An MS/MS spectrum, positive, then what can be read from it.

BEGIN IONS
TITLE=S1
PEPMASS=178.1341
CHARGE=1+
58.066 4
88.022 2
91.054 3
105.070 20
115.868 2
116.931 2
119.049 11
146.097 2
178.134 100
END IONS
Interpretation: Ion C10H16N3+, likely [M+H]+ of C10H15N3; structure open. Class: Benzene and substituted derivatives. Estimated probability 0.71. RT = 79 s.
Peaks: 58.066 C3H8N+ | 91.054 C7H7+ (loss of C3H9N3) | 105.070 C8H9+ (loss of C2H7N3) | 178.134 precursor

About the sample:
Source given for the study: environmental samples
Instrument: Q Exactive
Study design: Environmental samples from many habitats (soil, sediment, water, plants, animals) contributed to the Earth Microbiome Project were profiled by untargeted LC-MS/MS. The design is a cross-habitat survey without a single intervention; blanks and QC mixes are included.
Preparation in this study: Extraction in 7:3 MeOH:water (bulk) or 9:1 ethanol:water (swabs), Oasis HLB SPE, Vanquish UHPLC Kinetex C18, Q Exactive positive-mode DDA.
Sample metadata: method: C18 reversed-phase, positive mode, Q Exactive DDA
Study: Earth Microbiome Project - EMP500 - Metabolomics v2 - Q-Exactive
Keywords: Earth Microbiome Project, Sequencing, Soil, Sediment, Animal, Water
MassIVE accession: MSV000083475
